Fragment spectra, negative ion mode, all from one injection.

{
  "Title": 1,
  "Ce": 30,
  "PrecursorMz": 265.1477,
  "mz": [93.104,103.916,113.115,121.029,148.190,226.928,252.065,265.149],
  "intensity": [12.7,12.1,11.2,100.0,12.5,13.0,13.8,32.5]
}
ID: Tentative composition C12H25O4S-. The spectrum may be mixed. Elutes at 22.0 min.

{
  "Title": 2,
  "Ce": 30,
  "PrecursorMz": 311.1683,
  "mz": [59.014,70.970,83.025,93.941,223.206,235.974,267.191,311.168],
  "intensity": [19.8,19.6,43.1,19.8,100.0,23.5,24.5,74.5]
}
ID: No annotation. The spectrum may be mixed. Elutes at 22.1 min.

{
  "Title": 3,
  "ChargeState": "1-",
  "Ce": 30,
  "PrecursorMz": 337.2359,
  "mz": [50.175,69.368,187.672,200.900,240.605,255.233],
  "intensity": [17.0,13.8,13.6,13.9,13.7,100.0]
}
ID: Tentative composition C18H34NaO4-. Another ion of the same compound would help confirm this. (p = 0.79). Elutes at 22.1 min.
Annotated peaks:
- 255.233 C16H31O2-

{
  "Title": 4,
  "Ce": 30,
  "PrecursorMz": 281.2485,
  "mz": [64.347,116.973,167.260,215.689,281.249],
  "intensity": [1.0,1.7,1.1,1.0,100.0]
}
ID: Tentative composition C18H33O2-. A better scan would help confirm this. Elutes at 22.1 min.

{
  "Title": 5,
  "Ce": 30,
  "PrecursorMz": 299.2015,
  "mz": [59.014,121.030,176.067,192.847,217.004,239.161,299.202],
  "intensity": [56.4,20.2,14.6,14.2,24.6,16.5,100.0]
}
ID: C20H27O2-; most likely C20H28O2 as [M-H]-. No structure assigned. A better scan would help confirm this. (p = 0.71) The spectrum may be mixed. Elutes at 22.1 min.
Annotated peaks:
- 299.202 C20H27O2- precursor
- 121.030 C7H5O2-
- 59.014 C2H3O2-

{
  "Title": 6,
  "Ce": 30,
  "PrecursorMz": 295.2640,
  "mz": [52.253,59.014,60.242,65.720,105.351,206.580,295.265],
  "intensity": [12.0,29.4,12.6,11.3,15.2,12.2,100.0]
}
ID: Tentative composition C19H35O2-. A better scan would help confirm this. Elutes at 22.1 min.

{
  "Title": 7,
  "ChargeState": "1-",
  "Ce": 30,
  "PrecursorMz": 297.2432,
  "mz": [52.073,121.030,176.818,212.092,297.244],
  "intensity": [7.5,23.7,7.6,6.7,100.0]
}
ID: Tentative composition C18H33O3-. The spectrum may be mixed. Elutes at 22.1 min.

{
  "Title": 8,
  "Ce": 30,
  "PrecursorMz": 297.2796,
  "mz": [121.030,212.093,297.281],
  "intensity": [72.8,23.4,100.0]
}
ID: Tentative composition C19H37O2-. The spectrum may be mixed. Elutes at 22.1 min.

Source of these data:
Species: Caenorhabditis elegans
Acquired on: Thermo Orbitrap ID-X Tribrid
Run details: time: day 1 adult; method: negative mode lipidomics, C18; genotype: osm-8(dr170) ptr-23(dr180) double mutant; medium: NGM plates with OP50, 51 mM NaCl; material: whole worms (day 1 adults); sample source: C.Elegans tissue
Study: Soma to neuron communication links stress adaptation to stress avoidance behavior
